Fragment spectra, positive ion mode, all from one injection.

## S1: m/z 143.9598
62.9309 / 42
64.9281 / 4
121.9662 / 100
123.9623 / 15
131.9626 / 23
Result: Reads as inorganic or metal-containing ion. Estimated probability 0.80. Observed at 747 s.

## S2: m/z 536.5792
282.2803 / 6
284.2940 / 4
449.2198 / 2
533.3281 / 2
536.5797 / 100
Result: Best ion formula, uncertain: C36H74NO+. Estimated probability 0.55. Observed at 704 s.
Peak assignments: 536.5797 C36H74NO+ (precursor); 284.2940 C18H38NO+; 282.2803 C18H36NO+
Chance of each structure for C36H73NO [M+H]+: N-octadecyloctadecanamide, CCCCCCCCCCCCCCCCCCNC(=O)CCCCCCCCCCCCCCCCC (33%); something else (67%)

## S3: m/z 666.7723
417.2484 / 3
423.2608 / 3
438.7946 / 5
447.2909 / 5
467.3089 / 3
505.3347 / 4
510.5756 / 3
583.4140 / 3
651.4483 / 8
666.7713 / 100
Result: Reads as inorganic or metal-containing ion. This scan alone may not settle the call. Estimated probability 0.71. Observed at 705 s.

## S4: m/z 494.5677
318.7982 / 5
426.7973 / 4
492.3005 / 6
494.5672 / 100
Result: Best ion formula, uncertain: C34H72N+. Observed at 639 s.

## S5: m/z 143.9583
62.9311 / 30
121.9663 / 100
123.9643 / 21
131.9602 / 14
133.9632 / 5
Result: Reads as inorganic or metal-containing ion. Estimated probability 0.80. Observed at 700 s.

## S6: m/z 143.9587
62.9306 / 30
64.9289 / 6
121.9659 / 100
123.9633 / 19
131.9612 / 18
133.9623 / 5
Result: Reads as inorganic or metal-containing ion. Estimated probability 0.80. Observed at 738 s.

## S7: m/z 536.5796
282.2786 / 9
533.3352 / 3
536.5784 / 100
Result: Best ion formula, uncertain: C36H74NO+. This scan alone may not settle the call. Estimated probability 0.80. Observed at 700 s.
Peak assignments: 536.5784 C36H74NO+ (precursor); 282.2786 C18H36NO+
Chance of each structure for C36H73NO [M+H]+: N-octadecyloctadecanamide, CCCCCCCCCCCCCCCCCCNC(=O)CCCCCCCCCCCCCCCCC (24%); something else (76%)

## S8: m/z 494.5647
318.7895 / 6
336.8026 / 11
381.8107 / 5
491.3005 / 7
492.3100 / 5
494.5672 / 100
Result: Best ion formula, uncertain: C34H72N+. This scan alone may not settle the call. Observed at 662 s.

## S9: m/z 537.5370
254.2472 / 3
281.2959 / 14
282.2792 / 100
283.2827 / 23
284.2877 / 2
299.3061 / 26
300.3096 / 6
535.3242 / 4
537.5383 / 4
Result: Tentatively N-[2-(hexadecanoylamino)ethyl]hexadecanamide, CCCCCCCCCCCCCCCC(=O)NCCNC(=O)CCCCCCCCCCCCCCC or a related isomer (C34H68N2O2, [M+H]+). Class: Fatty Acyls. Estimated probability 0.68. Observed at 718 s.
Peak assignments: 537.5383 C34H69N2O2+ (precursor); 299.3061 C18H39N2O+; 282.2792 C18H36NO+; 281.2959 C18H37N2+
Chance of each structure for C34H68N2O2 [M+H]+: N-[2-(hexadecanoylamino)ethyl]hexadecanamide, CCCCCCCCCCCCCCCC(=O)NCCNC(=O)CCCCCCCCCCCCCCC (68%); something else (32%)

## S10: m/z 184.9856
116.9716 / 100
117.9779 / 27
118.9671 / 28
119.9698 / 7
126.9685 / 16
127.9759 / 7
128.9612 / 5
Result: Reads as inorganic or metal-containing ion. Estimated probability 0.80. Observed at 674 s.

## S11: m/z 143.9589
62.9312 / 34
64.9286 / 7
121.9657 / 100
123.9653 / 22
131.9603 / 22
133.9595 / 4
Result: Reads as inorganic or metal-containing ion. Estimated probability 0.80. Observed at 739 s.

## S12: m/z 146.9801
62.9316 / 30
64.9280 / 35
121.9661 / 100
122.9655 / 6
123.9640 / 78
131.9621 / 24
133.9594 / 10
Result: Reads as inorganic or metal-containing ion. Estimated probability 0.80. Observed at 747 s.

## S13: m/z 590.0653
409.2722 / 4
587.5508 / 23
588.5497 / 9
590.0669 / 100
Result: Reads as inorganic or metal-containing ion. Estimated probability 0.80. Observed at 643 s.

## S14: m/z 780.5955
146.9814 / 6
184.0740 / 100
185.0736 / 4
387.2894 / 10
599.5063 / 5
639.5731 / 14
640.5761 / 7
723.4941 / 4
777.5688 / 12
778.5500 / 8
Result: Best ion formula, uncertain: C45H83NO7P+. Class: Glycerophospholipids. Estimated probability 0.76. Observed at 626 s.
Peak assignments: 639.5731 C43H75O3+; 387.2894 C25H39O3+

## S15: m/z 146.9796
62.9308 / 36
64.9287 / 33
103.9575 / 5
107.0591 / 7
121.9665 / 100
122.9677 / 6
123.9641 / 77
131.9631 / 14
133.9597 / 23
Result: Reads as inorganic or metal-containing ion. Estimated probability 0.80. Observed at 778 s.

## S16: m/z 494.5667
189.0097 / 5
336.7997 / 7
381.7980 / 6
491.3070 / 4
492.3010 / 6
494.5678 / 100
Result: Best ion formula, uncertain: C34H72N+. Observed at 670 s.

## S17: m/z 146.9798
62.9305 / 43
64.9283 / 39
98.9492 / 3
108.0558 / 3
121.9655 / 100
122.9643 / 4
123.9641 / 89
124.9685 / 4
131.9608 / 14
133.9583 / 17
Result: Reads as inorganic or metal-containing ion. Estimated probability 0.80. Observed at 786 s.

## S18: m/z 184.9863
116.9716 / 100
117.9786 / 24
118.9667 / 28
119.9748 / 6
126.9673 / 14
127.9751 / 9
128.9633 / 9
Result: Reads as inorganic or metal-containing ion. Estimated probability 0.80. Observed at 676 s.

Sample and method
Source given for the study: food metagenome
Instrument: maXis
This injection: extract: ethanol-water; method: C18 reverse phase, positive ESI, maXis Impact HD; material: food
Title: GFOP - Food - Plate1-26;28
Keywords: Food, Global FoodOmics, GFOP, Beverage
